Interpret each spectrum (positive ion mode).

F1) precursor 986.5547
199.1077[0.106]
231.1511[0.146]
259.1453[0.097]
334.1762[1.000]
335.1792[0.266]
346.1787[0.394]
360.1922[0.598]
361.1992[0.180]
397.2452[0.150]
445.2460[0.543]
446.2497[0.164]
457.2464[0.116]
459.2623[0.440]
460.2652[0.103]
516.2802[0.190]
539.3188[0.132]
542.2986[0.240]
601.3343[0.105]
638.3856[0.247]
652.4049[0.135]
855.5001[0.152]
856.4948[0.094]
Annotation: No formula scored well. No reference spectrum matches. Retention time: 5.4 min.

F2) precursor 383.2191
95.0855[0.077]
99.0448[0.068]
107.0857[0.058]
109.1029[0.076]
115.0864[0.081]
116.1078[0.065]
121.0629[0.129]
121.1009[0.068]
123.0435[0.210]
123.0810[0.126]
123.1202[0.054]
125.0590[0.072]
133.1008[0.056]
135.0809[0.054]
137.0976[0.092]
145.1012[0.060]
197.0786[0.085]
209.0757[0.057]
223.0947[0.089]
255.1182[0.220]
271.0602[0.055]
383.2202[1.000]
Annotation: Tentative composition C22H32NaO4+. A better scan would help confirm this. Retention time: 5.5 min.
Structure candidates for C22H32O4 [M+Na]+, most likely first: 11,17-dihydroxy-6-methylpregn-4-ene-3,20-dione, CC(=O)C1(O)CCC2C3CC(C)C4=CC(=O)CCC4(C)C3C(O)CC21C (28%) | not listed (72%)
Fragment ions: 383.2202: C22H32NaO4+ precursor | 223.0947: C10H16NaO4+ | 197.0786: C8H14NaO4+ | 145.1012: C11H13+ | 137.0976: C9H13O+ | 135.0809: C9H11O+ | 133.1008: C10H13+ | 121.1009: C9H13+ | 121.0629: C6H10NaO+ | 107.0857: C8H11+ | 99.0448: C5H7O2+ | 95.0855: C7H11+

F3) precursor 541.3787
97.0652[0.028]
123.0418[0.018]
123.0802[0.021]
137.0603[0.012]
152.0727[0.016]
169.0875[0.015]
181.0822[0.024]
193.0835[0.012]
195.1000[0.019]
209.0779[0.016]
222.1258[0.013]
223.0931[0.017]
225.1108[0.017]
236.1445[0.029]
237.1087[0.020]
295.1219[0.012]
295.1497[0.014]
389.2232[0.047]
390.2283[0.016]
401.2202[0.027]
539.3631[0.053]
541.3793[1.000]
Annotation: Low-mass fragments fit 97.0652 C6H9O+. No formula scored well. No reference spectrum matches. Retention time: 5.6 min.

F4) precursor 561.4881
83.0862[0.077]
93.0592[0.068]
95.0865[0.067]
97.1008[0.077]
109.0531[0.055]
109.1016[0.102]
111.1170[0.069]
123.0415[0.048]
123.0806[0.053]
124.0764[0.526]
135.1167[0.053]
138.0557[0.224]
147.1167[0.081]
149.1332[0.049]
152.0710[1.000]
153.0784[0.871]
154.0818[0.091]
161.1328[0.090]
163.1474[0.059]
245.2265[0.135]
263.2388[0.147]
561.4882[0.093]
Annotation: The ion is C36H65O4+. A better scan would help confirm this. Much of the strong signal is not assigned to this ion. Retention time: 6.1 min.

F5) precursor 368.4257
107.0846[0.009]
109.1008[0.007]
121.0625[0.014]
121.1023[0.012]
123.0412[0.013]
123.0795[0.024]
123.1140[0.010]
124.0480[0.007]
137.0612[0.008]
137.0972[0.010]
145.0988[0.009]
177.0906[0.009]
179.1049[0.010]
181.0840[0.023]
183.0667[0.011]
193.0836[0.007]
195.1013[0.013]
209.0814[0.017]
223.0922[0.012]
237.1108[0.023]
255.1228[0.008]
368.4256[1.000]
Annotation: Tentative composition C25H54N+. Retention time: 6.1 min.

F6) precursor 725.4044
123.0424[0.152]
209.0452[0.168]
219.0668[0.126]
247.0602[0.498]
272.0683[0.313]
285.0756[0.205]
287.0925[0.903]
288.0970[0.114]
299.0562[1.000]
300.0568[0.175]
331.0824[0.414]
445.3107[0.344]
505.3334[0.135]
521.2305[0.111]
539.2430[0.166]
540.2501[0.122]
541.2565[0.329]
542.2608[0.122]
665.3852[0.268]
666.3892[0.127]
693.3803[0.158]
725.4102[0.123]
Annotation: Neutral losses: CH4O to 693.3803, C2H4O2 to 665.3852. Tentative formulas, best first: C43H58NaO8+, score 0.12. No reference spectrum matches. Retention time: 6.2 min.

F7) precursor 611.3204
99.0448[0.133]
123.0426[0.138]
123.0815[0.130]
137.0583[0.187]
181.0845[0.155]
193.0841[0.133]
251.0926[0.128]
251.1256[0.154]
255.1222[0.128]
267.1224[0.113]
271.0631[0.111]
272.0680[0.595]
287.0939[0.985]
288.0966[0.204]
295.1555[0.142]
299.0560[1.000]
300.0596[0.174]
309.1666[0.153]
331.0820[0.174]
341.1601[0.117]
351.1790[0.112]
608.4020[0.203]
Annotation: Low-mass fragments fit 99.0448 C5H7O2+. No formula scored well. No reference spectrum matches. Retention time: 6.3 min.

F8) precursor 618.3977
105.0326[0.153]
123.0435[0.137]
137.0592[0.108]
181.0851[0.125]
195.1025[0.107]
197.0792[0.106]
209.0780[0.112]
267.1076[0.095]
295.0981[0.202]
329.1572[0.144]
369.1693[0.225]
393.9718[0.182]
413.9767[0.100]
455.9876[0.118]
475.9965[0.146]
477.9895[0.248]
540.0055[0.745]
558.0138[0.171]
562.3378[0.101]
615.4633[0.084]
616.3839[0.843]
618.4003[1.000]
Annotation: No formula scored well. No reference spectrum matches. Retention time: 6.4 min.

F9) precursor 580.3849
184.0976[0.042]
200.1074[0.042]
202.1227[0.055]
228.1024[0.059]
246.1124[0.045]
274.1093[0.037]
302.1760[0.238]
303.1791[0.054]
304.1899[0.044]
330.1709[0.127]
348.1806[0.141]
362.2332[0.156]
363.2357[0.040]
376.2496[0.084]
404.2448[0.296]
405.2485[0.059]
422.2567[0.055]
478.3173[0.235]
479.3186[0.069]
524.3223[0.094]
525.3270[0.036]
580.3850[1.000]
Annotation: Neutral losses: C4H8 to 524.3223. Tentative formulas, best first: C32H54NO8+, score 0.41. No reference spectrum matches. Retention time: 6.5 min.

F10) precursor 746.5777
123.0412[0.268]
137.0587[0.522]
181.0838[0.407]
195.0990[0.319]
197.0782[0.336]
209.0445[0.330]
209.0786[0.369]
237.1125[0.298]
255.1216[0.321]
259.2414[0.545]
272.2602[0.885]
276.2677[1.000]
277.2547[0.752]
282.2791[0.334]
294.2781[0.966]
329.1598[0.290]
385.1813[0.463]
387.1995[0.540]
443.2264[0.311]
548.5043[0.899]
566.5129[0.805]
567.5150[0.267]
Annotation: The ion is C41H80NO10+. A better scan would help confirm this. Retention time: 6.6 min.

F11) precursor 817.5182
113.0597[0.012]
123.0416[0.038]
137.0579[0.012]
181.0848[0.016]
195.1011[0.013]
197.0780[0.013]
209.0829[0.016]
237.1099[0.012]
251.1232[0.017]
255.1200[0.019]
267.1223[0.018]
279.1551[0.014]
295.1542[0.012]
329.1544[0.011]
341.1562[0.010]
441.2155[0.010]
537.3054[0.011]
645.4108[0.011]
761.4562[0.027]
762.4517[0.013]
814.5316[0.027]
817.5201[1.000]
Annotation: Neutral losses: C4H8 to 761.4562. No formula scored well. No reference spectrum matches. Retention time: 6.7 min.

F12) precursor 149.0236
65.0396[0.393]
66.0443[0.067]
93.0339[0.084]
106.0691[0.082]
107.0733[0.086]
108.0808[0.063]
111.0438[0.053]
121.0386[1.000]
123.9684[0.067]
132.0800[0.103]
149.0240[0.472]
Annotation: The ion is C8H5O3+. Much of the strong signal is not assigned to this ion. Retention time: 6.8 min.

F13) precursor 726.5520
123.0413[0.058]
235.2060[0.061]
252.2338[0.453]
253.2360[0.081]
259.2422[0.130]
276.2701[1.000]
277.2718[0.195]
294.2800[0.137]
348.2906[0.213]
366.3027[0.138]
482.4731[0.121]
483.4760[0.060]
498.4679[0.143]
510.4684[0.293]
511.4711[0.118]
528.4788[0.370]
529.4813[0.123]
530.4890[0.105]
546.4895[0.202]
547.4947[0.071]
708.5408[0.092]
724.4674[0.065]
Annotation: Likely the lipid HexCer 35:3;O3 (C41H75NO9, [M+H]+). Retention time: 7.0 min.
Fragment ions: 708.5408: C41H74NO8+ (loss of H2O) | 546.4895: C35H64NO3+ | 528.4788: C35H62NO2+ | 498.4679: C34H60NO+ | 482.4731: C34H60N+ | 366.3027: C22H40NO3+ | 348.2906: C22H38NO2+ | 294.2800: C19H36NO+ | 276.2701: C19H34N+ | 259.2422: C19H31+ | 252.2338: C16H30NO+ | 235.2060: C16H27O+

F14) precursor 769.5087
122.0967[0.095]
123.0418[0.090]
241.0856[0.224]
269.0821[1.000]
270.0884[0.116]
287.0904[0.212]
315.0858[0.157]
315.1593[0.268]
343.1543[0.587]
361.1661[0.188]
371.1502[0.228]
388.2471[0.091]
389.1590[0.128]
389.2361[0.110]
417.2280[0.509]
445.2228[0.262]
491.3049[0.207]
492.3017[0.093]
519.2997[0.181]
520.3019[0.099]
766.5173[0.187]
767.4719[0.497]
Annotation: Tentative composition C42H73O12+. Another ion of the same compound would help confirm this. Retention time: 7.2 min.
Fragment ions: 417.2280: C24H33O6+ | 371.1502: C21H23O6+ | 361.1661: C20H25O6+ | 343.1543: C20H23O5+ | 315.1593: C19H23O4+ | 269.0821: C16H13O4+

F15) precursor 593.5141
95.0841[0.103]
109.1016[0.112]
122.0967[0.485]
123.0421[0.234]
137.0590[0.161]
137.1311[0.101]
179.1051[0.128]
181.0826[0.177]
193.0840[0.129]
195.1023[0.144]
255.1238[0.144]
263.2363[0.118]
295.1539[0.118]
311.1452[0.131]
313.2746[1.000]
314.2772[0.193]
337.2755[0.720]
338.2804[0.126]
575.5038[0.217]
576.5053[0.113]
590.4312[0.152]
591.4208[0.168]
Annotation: Tentative composition C37H69O5+. Retention time: 7.5 min.

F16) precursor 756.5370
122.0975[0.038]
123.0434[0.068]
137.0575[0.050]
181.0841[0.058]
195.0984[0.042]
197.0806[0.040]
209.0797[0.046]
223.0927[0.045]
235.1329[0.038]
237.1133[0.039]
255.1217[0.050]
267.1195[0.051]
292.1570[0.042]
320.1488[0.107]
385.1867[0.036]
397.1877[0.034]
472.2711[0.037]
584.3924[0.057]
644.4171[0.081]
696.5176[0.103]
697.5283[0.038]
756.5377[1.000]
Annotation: Neutral losses: C2H4O2 to 696.5176. Low-mass fragments fit 122.0975 C8H12N+. No formula scored well. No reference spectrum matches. Retention time: 7.8 min.

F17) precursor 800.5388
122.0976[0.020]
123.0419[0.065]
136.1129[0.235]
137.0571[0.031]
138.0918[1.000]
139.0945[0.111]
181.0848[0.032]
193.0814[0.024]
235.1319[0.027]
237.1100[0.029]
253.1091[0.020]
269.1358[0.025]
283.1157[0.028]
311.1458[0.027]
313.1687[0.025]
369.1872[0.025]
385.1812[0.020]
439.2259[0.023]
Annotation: Low-mass fragments fit 138.0918 C8H12NO+, 136.1129 C9H14N+. No formula scored well. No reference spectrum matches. Retention time: 8.7 min.

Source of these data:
Organism: Cladorrhinum flexuosum
Instrument: impact HD
Study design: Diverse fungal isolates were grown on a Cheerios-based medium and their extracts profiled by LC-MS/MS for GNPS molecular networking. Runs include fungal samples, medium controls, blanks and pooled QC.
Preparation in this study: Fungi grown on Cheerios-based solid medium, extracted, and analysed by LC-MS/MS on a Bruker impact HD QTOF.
Sample metadata: material: fungal culture extract; medium: Cheerios-based medium
Study: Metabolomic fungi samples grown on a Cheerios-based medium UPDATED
